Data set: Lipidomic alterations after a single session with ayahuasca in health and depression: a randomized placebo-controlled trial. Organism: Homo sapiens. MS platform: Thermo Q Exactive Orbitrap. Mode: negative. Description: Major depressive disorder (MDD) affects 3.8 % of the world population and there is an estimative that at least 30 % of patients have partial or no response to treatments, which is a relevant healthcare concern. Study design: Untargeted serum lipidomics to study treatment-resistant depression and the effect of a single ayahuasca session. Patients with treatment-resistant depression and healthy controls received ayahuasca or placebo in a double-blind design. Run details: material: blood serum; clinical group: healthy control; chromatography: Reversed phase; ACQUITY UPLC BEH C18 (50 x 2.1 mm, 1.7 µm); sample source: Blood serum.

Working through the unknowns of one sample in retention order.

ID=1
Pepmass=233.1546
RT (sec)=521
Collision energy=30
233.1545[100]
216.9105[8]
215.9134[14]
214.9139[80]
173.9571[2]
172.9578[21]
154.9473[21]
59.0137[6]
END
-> Likely inorganic or metal-containing ion. Estimated probability 0.80. The spectrum may be mixed.

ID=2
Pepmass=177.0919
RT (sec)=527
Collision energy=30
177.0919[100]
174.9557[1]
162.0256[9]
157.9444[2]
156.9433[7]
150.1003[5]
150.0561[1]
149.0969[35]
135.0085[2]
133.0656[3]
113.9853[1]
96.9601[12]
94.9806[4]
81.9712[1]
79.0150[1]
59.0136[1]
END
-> Likely formula C11H14O2 ([M-H]-, ion C11H13O2-).

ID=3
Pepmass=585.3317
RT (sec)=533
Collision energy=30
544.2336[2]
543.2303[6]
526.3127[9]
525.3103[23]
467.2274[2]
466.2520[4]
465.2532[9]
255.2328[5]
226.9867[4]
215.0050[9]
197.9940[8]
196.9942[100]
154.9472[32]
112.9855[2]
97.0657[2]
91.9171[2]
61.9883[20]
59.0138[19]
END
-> Mass differences fit C2H4O2 to 525.3103. Small ions: 59.0138 C2H3O2-.

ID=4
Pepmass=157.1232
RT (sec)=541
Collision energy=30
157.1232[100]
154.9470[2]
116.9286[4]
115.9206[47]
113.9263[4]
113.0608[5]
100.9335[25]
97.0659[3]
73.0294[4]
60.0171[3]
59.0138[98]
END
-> Likely formula C9H18O2 ([M-H]-, ion C9H17O2-). Estimated probability 0.75.
Fragment ions: 157.1232 precursor | 113.0608 C6H9O2- (loss of C3H8) | 59.0138 C2H3O2- (loss of C7H14)

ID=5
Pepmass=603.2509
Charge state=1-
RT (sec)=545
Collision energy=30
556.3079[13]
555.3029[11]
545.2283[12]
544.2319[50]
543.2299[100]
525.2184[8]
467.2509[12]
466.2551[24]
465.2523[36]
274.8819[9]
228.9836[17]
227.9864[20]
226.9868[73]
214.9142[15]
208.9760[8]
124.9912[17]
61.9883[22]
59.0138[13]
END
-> Mass differences fit C2H4O2 to 543.2299. Small ions: 59.0138 C2H3O2-. Candidate ion formulas, none certain: C32H38F3N2O4S- (score 0.33, explains 79%).

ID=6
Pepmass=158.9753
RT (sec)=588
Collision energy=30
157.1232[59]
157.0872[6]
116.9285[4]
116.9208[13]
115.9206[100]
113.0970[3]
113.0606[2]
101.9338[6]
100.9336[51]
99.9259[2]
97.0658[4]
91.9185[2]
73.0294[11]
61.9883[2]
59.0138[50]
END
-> Likely inorganic or metal-containing ion. Estimated probability 0.80.

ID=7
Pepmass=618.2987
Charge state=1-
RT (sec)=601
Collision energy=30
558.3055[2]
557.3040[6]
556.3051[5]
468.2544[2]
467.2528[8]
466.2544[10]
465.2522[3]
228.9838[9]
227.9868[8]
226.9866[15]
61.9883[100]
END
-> Candidate ion formulas, none certain: C33H43F3N3O3S- (score 0.35, explains 100%).

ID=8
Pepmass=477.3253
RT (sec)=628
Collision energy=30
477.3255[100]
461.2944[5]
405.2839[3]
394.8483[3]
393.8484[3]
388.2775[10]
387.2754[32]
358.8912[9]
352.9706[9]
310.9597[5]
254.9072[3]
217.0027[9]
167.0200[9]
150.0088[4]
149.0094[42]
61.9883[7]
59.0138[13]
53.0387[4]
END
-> Small ions: 59.0138 C2H3O2-. Candidate ion formulas, none certain: C25H49O6S- (score 0.09, explains 37%).

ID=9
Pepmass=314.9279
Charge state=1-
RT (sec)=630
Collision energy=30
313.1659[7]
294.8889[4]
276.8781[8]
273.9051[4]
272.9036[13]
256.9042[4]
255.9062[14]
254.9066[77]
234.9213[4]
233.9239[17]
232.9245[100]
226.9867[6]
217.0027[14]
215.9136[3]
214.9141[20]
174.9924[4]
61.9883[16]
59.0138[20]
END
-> Likely inorganic or metal-containing ion. Estimated probability 0.80.

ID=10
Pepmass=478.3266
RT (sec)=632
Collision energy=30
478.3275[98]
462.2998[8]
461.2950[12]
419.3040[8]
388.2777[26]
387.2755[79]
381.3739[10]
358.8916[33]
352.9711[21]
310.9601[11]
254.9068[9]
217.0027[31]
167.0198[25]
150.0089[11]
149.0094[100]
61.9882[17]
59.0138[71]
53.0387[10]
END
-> Small ions: 59.0138 C2H3O2-.

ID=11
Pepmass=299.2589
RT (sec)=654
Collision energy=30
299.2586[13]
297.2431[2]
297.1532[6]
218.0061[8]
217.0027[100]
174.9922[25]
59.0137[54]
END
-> Ion formula probably C18H35O3-. Some main peaks are unassigned, so the spectrum may be mixed. The spectrum may be mixed.

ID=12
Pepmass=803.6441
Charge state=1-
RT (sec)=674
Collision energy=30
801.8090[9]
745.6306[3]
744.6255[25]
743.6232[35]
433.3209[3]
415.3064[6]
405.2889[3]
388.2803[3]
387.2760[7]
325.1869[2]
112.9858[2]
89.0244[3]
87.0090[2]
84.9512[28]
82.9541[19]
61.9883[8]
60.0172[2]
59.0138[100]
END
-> Mass differences fit C2H4O2 to 743.6232. Small ions: 59.0138 C2H3O2-.

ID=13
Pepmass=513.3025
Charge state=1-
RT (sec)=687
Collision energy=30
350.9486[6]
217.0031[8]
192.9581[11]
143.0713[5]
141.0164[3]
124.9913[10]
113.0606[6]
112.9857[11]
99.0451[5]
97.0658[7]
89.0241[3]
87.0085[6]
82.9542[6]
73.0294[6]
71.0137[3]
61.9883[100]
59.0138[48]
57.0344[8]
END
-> Small ions: 143.0713 C7H11O3-, 113.0606 C6H9O2-, 97.0658 C6H9O-, 87.0085 C3H3O3-, 73.0294 C3H5O2-, 59.0138 C2H3O2-, 57.0344 C3H5O-.

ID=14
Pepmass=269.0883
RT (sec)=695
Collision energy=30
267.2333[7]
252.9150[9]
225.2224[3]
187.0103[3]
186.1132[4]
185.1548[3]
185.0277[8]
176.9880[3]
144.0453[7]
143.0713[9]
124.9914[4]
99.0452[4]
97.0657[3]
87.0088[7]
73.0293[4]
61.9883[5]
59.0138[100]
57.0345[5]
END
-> Candidate ion formulas, none certain: C9H17O9- (score 0.67, explains 49%); C10H13N4O5- (score 0.21, explains 59%). If C9H17O9-: peaks explained: 143.0713 C7H11O3-, 99.0452 C5H7O2-, 87.0088 C3H3O3-, 73.0293 C3H5O2-, 59.0138 C2H3O2-, 57.0345 C3H5O-. The spectrum may be mixed.

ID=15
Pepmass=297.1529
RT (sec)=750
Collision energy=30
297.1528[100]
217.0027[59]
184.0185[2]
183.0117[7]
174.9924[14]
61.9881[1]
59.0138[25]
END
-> Ion formula probably C16H25O3S-. This spectrum alone may not be enough to confirm it.

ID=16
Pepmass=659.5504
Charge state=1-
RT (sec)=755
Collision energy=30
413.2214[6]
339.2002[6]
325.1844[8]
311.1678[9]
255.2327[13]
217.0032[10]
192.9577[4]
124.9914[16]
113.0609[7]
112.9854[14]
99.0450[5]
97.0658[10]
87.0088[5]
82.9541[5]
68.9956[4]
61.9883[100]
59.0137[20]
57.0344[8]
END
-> Small ions: 113.0609 C6H9O2-, 99.0450 C5H7O2-, 97.0658 C6H9O-, 87.0088 C3H3O3-, 59.0137 C2H3O2-, 57.0344 C3H5O-. Candidate ion formulas, none certain: C37H76N2O5P- (score 0.35, explains 75%).

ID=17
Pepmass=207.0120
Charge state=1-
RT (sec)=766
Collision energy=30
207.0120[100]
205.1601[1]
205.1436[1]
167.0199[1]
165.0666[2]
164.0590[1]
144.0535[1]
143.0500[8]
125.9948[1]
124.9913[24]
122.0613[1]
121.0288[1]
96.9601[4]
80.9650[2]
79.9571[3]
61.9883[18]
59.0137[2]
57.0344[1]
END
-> Ion formula C10H7O3S-; adduct and structure open.

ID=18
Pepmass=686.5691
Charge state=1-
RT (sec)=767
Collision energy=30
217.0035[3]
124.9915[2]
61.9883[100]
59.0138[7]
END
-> Small ions: 59.0138 C2H3O2-. Candidate ion formulas, none certain: C38H76N3O7- (score 0.11, explains 74%).

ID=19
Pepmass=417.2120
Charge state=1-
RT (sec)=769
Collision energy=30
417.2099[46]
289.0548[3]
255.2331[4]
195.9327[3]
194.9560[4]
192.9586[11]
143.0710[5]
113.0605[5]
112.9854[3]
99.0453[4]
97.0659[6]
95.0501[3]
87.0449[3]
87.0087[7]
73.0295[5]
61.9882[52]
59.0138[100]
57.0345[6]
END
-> Small ions: 143.0710 C7H11O3-, 113.0605 C6H9O2-, 97.0659 C6H9O-, 87.0087 C3H3O3-, 73.0295 C3H5O2-, 59.0138 C2H3O2-, 57.0345 C3H5O-.

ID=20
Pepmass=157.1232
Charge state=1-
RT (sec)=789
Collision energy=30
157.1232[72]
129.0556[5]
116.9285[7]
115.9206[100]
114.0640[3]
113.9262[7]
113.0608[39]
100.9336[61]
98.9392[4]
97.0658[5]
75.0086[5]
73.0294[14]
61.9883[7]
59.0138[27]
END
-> Ion formula probably C9H17O2-.

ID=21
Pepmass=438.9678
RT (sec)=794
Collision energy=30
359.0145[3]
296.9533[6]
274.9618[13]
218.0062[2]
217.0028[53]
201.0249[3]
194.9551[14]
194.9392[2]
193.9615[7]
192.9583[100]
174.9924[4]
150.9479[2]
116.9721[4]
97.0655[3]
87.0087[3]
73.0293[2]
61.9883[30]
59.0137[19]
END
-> Small ions: 59.0137 C2H3O2-. Candidate ion formulas, none certain: C13H12ClN2O9S2- (score 0.15, explains 91%).

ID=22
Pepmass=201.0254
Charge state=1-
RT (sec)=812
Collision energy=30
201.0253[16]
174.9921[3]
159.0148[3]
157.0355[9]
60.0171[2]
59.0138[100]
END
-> Candidate ion formulas, none certain: C5H13O4S2- (score 0.09, explains 50%).

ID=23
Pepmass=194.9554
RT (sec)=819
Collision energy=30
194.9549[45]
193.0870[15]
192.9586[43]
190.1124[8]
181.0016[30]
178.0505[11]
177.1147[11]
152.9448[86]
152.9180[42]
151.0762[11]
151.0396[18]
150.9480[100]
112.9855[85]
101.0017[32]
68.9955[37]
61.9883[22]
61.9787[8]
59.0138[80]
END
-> Mass differences fit C2H2O to 152.9448.
